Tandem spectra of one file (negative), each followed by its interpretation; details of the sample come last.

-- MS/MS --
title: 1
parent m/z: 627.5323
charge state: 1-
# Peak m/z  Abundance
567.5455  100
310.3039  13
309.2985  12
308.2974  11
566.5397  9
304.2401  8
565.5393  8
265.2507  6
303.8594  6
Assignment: Reads as inorganic or metal-containing ion. RT = 370 s CE 30.

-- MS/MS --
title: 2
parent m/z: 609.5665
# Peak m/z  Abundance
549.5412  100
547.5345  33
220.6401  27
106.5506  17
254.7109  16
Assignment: Composition C38H74NO4-; not identified further. What was isolated is the M+1 isotope of that ion. RT = 373 s CE 30.

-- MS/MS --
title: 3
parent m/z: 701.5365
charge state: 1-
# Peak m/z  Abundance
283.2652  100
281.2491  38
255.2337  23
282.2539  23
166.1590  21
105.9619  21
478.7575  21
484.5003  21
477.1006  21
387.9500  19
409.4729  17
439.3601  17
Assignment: Ion formula probably C43H73O7-. This scan alone may not settle the call. RT = 368 s CE 30.

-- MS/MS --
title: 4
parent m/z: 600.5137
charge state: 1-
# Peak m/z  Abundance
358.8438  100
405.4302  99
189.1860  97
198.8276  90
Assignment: Composition C36H71ClNO3-; not identified further. Another ion of the same compound would help confirm this. RT = 373 s CE 30.

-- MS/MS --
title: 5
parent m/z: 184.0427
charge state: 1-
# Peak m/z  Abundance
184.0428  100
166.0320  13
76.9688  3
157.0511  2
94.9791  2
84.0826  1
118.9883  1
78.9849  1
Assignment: Precursor loses H2O to 166.0320. RT = 376 s CE 30.

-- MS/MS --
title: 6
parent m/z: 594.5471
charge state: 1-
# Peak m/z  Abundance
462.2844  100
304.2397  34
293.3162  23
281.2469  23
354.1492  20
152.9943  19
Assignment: Ion formula probably C37H72NO4-. This scan alone may not settle the call. Some main peaks are unassigned, so the spectrum may be mixed. RT = 374 s CE 30.

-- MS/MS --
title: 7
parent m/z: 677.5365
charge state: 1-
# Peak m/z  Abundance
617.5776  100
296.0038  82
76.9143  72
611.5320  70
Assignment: Reads as inorganic or metal-containing ion. RT = 378 s CE 30.

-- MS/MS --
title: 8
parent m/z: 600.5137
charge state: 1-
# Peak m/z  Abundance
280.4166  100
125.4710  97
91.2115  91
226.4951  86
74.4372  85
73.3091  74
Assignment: Composition C36H71ClNO3-; not identified further. Another ion of the same compound would help confirm this. Some main peaks are unassigned, so the spectrum may be mixed. RT = 367 s CE 30.

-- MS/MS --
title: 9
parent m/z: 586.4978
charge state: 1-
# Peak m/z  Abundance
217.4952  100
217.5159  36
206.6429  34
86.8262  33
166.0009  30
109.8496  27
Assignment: Composition C35H69ClNO3-; not identified further. Another ion of the same compound would help confirm this. Some main peaks are unassigned, so the spectrum may be mixed. RT = 352 s CE 30.

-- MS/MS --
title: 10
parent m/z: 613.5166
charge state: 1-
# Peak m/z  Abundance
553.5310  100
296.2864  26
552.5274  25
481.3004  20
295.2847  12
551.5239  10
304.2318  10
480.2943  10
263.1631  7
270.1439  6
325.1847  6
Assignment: Candidate ion formulas, none certain: C35H69N2O6- (score 0.12, explains 22%). RT = 350 s CE 30.

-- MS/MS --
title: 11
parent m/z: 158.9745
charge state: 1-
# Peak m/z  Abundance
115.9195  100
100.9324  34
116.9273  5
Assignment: Reads as inorganic or metal-containing ion. RT = 350 s CE 30.

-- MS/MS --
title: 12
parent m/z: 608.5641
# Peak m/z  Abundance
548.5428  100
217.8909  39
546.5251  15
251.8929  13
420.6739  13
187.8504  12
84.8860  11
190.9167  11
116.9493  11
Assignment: Ion formula probably C38H74NO4-. This scan alone may not settle the call. RT = 370 s CE 30.

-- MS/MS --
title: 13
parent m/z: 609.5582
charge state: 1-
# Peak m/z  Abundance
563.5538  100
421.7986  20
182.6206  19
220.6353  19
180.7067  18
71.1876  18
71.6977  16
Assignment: Composition C37H73N2O4-; not identified further. This scan alone may not settle the call. Some main peaks are unassigned, so the spectrum may be mixed. RT = 377 s CE 30.

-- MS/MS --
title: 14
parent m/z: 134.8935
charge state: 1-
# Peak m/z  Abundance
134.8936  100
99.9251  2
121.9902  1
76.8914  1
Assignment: Reads as inorganic or metal-containing ion. This scan alone may not settle the call. RT = 351 s CE 30.

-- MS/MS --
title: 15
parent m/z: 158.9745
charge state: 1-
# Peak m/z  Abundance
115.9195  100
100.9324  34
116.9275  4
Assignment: Reads as inorganic or metal-containing ion. RT = 378 s CE 30.

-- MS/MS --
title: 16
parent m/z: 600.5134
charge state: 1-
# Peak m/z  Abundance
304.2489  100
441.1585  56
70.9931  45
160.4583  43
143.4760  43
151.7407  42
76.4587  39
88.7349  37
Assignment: Composition C36H71ClNO3-; not identified further. Another ion of the same compound would help confirm this. Some main peaks are unassigned, so the spectrum may be mixed. RT = 370 s CE 30.

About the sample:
Species: Homo sapiens
Mass spectrometer: Thermo Q Exactive HF hybrid Orbitrap
Method: reversed phase C18, negative mode
Treatment: fatty acid supplementation
Time: 6 days
Mass range: lowmz
Material: iPSC-derived cardiomyocytes
Genotype: HADHA mutant
Study: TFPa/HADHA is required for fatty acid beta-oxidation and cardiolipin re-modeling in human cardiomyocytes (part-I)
